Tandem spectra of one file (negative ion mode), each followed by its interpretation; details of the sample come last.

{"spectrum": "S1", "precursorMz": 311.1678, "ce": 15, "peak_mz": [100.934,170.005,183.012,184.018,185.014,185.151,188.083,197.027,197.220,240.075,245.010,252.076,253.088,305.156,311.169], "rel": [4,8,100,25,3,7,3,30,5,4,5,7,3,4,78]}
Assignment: Likely formula C17H28O3S ([M-H]-, ion C17H27O3S-). Likely class: Benzene and substituted derivatives. A better scan would help confirm this. Eluted at 739 s.
Assigned peaks: 183.012 C8H7O3S-; 197.027 C9H9O3S-; 311.169 precursor
Possible structures for C17H28O3S [M-H]- (probability): 4-undecylbenzenesulfonic acid, CCCCCCCCCCCc1ccc(S(=O)(=O)O)cc1, p=0.12; 4-undecan-3-ylbenzenesulfonic acid, CCCCCCCCC(CC)c1ccc(S(=O)(=O)O)cc1, p=0.05; C11-LAS, CCCCCCC(CCCC)c1ccc(S(=O)(=O)O)cc1, p=0.04; something else, p=0.79

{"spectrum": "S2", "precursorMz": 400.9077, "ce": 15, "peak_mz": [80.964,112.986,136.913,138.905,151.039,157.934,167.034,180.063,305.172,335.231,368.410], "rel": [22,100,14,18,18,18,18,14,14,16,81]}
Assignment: Probably not a sample metabolite as such: salt cluster ion, C6H6O12Na4K-. A better scan would help confirm this. Eluted at 740 s.

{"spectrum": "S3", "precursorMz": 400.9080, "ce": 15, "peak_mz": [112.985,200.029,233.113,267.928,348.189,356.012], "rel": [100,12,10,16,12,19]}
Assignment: Probably not a sample metabolite as such: salt cluster ion, C6H6O12Na4K-. A better scan would help confirm this. Eluted at 747 s.

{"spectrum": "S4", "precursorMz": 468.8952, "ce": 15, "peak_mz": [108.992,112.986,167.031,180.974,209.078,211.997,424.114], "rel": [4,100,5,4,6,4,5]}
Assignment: Probably not a sample metabolite as such: salt cluster ion, C7H3O10F6Na3K-. Eluted at 760 s.

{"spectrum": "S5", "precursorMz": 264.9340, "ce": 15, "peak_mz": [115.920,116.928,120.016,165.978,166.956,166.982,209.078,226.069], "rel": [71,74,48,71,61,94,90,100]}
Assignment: Reads as inorganic or metal-containing ion. A better scan would help confirm this. Eluted at 763 s.

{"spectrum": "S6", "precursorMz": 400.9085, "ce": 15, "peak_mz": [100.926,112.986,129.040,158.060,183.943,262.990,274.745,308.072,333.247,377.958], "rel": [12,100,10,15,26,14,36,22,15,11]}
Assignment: Probably not a sample metabolite as such: salt cluster ion, C6H6O12Na4K-. A better scan would help confirm this. Eluted at 767 s.

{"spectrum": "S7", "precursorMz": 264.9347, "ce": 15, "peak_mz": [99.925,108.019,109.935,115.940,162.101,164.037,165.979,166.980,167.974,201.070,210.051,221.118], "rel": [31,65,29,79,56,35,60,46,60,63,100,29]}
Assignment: Reads as inorganic or metal-containing ion. A better scan would help confirm this. Eluted at 776 s.

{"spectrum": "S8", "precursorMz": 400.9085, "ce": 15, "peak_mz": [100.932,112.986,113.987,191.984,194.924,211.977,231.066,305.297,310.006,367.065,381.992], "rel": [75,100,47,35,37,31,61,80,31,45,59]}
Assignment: Probably not a sample metabolite as such: salt cluster ion, C6O6F9NaK-. A better scan would help confirm this. Eluted at 785 s.

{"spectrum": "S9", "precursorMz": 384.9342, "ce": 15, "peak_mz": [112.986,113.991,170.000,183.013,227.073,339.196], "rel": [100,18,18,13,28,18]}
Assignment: Reads as inorganic or metal-containing ion. A better scan would help confirm this. Eluted at 788 s.

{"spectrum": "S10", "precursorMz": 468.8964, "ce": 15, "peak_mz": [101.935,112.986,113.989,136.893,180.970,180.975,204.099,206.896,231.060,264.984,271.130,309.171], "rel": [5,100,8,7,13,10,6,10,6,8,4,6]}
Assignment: Reads as inorganic or metal-containing ion. Eluted at 790 s.

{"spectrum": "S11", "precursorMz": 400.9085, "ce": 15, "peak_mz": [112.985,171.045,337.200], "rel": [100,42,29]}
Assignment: Reads as inorganic or metal-containing ion. A better scan would help confirm this. Eluted at 791 s.

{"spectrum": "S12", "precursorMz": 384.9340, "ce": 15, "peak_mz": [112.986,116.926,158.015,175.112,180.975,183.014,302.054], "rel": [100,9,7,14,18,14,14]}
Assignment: Reads as inorganic or metal-containing ion. A better scan would help confirm this. Eluted at 796 s.

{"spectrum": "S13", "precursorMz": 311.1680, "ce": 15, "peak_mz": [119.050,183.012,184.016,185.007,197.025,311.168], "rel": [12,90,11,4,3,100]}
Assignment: Likely formula C17H28O3S ([M-H]-, ion C17H27O3S-). Likely class: Benzene and substituted derivatives. A better scan would help confirm this. Eluted at 803 s.
Assigned peaks: 119.050 C8H7O-; 183.012 C8H7O3S-; 311.168 precursor
Possible structures for C17H28O3S [M-H]- (probability): 4-undecylbenzenesulfonic acid, CCCCCCCCCCCc1ccc(S(=O)(=O)O)cc1, p=0.18; something else, p=0.82

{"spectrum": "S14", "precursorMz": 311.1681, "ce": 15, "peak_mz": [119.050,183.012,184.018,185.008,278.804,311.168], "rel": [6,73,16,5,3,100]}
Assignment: Likely formula C17H28O3S ([M-H]-, ion C17H27O3S-). Likely class: Benzene and substituted derivatives. A better scan would help confirm this. Eluted at 809 s.
Assigned peaks: 119.050 C8H7O-; 183.012 C8H7O3S-; 311.168 precursor
Possible structures for C17H28O3S [M-H]- (probability): 4-undecylbenzenesulfonic acid, CCCCCCCCCCCc1ccc(S(=O)(=O)O)cc1, p=0.18; something else, p=0.82

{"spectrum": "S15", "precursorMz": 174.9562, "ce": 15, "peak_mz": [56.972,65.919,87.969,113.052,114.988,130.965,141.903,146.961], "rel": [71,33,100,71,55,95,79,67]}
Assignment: Ion formula probably CH5O6P2-. Some main peaks are unassigned, so the spectrum may be mixed. Eluted at 818 s.

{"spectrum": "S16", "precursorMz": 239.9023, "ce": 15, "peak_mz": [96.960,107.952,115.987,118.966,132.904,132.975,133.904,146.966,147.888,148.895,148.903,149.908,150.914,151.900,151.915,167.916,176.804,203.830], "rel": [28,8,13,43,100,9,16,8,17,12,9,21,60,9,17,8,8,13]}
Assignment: Reads as inorganic or metal-containing ion. A better scan would help confirm this. Eluted at 819 s.

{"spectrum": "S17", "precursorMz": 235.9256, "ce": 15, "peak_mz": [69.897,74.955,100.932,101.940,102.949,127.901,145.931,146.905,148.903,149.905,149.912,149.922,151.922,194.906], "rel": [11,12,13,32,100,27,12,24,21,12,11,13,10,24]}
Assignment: Reads as inorganic or metal-containing ion. A better scan would help confirm this. Eluted at 820 s.

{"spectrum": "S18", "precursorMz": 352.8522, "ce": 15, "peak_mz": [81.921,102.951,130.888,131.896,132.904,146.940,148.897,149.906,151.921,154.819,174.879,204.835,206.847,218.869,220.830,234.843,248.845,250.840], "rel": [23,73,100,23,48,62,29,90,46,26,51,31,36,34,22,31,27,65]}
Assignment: Reads as inorganic or metal-containing ion. A better scan would help confirm this. Eluted at 822 s.

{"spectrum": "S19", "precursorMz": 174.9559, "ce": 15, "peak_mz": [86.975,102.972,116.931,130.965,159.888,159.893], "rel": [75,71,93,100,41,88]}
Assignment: Reads as inorganic or metal-containing ion. Eluted at 828 s.

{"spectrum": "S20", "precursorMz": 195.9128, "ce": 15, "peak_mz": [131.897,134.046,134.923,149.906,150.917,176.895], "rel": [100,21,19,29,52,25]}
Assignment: The ion is C5HCl3NO-. A better scan would help confirm this. Some main peaks are unassigned, so the spectrum may be mixed. Eluted at 832 s.

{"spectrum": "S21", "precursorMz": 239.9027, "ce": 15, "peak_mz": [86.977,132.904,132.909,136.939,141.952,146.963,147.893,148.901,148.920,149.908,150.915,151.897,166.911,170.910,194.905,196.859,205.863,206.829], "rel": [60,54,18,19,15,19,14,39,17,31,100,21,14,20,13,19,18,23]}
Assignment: Reads as inorganic or metal-containing ion. A better scan would help confirm this. Eluted at 835 s.

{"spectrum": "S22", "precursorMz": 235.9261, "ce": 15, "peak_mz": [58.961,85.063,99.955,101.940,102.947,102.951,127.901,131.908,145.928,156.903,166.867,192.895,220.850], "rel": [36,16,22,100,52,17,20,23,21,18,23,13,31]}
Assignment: Reads as inorganic or metal-containing ion. A better scan would help confirm this. Eluted at 835 s.

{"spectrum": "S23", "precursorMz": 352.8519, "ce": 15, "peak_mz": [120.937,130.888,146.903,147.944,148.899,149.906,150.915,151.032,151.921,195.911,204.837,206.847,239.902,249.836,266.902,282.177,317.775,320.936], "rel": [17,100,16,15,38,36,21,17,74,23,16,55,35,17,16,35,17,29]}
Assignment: Reads as inorganic or metal-containing ion. A better scan would help confirm this. Eluted at 837 s.

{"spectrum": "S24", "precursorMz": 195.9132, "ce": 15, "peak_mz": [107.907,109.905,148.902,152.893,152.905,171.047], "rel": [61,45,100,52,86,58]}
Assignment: The ion is C5HCl3NO-. A better scan would help confirm this. Some main peaks are unassigned, so the spectrum may be mixed. Eluted at 839 s.

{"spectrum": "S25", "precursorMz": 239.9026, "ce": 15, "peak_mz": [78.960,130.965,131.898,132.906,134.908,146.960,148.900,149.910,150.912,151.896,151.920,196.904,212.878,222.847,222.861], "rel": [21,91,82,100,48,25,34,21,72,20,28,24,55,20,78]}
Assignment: Reads as inorganic or metal-containing ion. A better scan would help confirm this. Eluted at 843 s.

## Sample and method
Mass spectrometer: Waters SYNAPT G2-S
